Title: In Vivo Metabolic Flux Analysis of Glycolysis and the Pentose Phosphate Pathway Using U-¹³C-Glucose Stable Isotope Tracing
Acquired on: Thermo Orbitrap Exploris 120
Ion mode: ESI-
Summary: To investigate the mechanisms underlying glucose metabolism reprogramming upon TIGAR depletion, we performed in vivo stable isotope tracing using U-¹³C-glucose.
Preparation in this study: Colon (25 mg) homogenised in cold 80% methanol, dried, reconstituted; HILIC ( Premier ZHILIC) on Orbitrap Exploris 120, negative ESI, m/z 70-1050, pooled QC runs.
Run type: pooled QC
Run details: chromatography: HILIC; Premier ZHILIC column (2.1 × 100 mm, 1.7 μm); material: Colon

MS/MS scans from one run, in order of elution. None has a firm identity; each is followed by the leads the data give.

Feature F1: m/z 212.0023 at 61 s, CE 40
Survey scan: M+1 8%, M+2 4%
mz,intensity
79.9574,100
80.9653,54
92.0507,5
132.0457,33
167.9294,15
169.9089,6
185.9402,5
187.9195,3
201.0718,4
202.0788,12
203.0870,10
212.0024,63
Tentatively Indoxyl sulfate, O=S(=O)(O)Oc1c[nH]c2ccccc12 (C8H7NO4S, [M-H]-). Likely class: Organic sulfuric acids and derivatives. Estimated probability 0.62.
Peak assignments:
212.0024 C8H6NO4S- precursor
132.0457 C8H6NO- (loss of SO3)
92.0507 C6H6N-
80.9653 HO3S-
Candidates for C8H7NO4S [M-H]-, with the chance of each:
Indoxyl sulfate, O=S(=O)(O)Oc1c[nH]c2ccccc12 (0.62)
O=S(=O)(O)Oc1ccc2[nH]ccc2c1 (in silico) (0.03)
other (0.35)

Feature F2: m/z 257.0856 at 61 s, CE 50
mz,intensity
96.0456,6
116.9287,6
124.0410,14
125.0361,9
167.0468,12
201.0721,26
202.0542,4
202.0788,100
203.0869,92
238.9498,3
Not annotated.

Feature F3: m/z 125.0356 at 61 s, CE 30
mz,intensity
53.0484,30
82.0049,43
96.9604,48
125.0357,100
Tentative composition C5H5N2O2-.

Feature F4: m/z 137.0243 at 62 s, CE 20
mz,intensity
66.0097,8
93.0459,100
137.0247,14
Composition C7H5O3-; not identified further. This scan alone may not settle the call. The spectrum may be mixed.

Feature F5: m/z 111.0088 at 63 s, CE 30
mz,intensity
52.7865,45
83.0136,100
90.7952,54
Likely formula C5H4O3 ([M-H]-, ion C5H3O3-). This scan alone may not settle the call. Estimated probability 0.92. The spectrum may be mixed.
Peak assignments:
83.0136 C4H3O2- (loss of CO)
Candidates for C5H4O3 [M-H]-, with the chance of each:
3-hydroxy-2H-pyran-2-one, O=c1occcc1O (0.12)
2-hydroxyfuran-3-carbaldehyde, O=Cc1ccoc1O (0.05)
5-hydroxyfuran-2-carbaldehyde, O=Cc1ccc(O)o1 (0.05)
3-hydroxyfuran-2-carbaldehyde, O=Cc1occc1O (0.04)
5-hydroxycyclopent-3-ene-1,2-dione, O=C1C=CC(O)C1=O (in silico) (0.03)
other (0.71)

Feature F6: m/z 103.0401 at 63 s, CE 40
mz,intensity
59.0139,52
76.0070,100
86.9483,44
Composition C4H7O3-; not identified further.

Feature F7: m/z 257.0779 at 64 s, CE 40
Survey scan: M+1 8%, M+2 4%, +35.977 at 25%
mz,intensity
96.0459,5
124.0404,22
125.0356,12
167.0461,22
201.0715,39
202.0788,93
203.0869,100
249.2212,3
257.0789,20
Tentative composition C10H13N2O6-. Much of the strong signal is not assigned to this ion.

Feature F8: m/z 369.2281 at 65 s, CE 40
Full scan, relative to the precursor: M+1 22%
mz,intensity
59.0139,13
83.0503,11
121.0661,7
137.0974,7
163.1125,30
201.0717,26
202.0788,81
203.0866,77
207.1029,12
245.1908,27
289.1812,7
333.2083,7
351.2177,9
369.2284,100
Composition C20H33O6-; not identified further.

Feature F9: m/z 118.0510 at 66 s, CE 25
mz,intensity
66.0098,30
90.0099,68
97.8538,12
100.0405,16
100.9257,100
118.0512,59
Composition C4H8NO3-; not identified further. This scan alone may not settle the call. The spectrum may be mixed.

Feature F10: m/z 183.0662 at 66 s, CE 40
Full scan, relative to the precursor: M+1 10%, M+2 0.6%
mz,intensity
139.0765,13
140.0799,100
Composition C9H11O4-; not identified further. Much of the strong signal is not assigned to this ion.

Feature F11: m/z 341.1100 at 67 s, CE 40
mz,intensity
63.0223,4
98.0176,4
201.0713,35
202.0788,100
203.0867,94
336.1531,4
Formula candidates: C24H18Cl- 0.33; C22H14FN2O- 0.16.

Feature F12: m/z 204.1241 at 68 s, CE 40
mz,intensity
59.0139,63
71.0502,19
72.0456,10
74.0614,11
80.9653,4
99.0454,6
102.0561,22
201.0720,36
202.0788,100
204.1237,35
Composition C9H18NO4-; not identified further.

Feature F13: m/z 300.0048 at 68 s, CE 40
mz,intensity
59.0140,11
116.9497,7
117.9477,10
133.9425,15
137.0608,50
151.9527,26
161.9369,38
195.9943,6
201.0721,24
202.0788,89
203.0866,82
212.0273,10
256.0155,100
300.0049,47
Mass differences fit CO2 to 256.0155. By mass alone: 59.0140 C2H3O2-.

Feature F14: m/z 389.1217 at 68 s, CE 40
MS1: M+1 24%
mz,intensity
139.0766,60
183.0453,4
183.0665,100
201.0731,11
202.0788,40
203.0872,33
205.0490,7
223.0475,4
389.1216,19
By mass alone: 139.0766 C8H11O2-.

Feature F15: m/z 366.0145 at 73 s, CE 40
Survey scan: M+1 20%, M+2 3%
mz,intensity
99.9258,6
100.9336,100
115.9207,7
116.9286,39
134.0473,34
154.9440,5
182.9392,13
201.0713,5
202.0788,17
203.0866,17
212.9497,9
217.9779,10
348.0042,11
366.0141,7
Mass differences fit H2O to 348.0042. By mass alone: 134.0473 C5H4N5-.

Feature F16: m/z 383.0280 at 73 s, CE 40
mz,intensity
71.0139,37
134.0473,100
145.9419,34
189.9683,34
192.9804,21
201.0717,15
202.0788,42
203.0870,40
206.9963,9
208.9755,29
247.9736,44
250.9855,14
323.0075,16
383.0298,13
Mass differences fit C2H4O2 to 323.0075, C5H8O4 to 250.9855. By mass alone: 134.0473 C5H4N5-, 71.0139 C3H3O2-.

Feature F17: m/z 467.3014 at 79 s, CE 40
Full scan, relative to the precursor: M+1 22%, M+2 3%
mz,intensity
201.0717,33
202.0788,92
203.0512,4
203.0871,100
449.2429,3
Tentative composition C26H43O7-. This ion alone may not settle the call. Estimated probability 0.68.

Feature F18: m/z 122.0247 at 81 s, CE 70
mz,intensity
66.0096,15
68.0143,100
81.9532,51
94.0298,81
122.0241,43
Likely formula C6H5NO2 ([M-H]-, ion C6H4NO2-). Estimated probability 0.88.
Peak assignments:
122.0241 C6H4NO2- precursor
94.0298 C5H4NO- (loss of CO)
68.0143 C3H2NO- (loss of C3H2O)

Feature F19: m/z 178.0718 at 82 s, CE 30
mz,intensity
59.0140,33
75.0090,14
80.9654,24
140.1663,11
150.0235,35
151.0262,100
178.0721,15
Composition C6H12NO5-; not identified further. Much of the strong signal is not assigned to this ion. The spectrum may be mixed.

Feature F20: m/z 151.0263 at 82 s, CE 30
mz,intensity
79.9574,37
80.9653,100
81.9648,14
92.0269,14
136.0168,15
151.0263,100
Likely formula C4H9NO3S ([M-H]-, ion C4H8NO3S-). What was isolated is the M+1 isotope of that ion. Estimated probability 0.76.

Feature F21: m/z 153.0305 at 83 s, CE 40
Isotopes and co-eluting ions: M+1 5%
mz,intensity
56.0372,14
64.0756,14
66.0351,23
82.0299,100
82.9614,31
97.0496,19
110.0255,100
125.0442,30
Likely formula C6H6N2O3 ([M-H]-, ion C6H5N2O3-). Estimated probability 0.78.
Peak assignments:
110.0255 C5H4NO2- (loss of HNCO)
82.0299 C4H4NO- (loss of C2HNO2)
66.0351 C4H4N- (loss of C2HNO3)

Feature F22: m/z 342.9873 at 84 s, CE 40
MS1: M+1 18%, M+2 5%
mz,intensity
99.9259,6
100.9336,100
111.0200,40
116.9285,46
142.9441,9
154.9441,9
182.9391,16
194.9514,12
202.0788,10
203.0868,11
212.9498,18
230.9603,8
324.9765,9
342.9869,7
Likely inorganic or metal-containing ion. Estimated probability 0.80.

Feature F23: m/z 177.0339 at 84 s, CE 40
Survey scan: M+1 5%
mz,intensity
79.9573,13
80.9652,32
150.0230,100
Tentative composition C5H9N2O3S-. Estimated probability 0.60.
Peak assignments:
150.0230 C4H8NO3S- (loss of HCN)
80.9652 HO3S- (loss of C5H8N2)

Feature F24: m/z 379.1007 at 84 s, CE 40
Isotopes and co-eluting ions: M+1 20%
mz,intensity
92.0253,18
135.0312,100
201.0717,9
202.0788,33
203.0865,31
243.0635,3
By mass alone: 135.0312 C5H3N4O-, 92.0253 C4H2N3-.

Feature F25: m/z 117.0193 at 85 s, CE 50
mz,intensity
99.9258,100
Composition C4H5O4-; not identified further. The spectrum may be mixed.

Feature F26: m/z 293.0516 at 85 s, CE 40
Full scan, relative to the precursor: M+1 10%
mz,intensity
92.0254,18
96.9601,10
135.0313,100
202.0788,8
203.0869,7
By mass alone: 135.0313 C5H3N4O-, 92.0254 C4H2N3-.

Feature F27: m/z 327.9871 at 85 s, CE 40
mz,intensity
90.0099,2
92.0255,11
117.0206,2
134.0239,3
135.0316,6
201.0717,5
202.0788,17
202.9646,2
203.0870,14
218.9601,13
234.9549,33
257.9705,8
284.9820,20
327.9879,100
Mass differences fit HNCO to 284.9820. By mass alone: 92.0255 C4H2N3-.

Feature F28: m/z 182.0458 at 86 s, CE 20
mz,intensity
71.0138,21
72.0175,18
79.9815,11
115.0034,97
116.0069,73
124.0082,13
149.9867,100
By mass alone: 115.0034 C4H3O4-, 71.0138 C3H3O2-. The spectrum may be mixed.

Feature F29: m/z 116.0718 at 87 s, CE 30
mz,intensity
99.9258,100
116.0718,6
Composition C5H10NO2-; not identified further. This scan alone may not settle the call. Much of the strong signal is not assigned to this ion. The spectrum may be mixed.
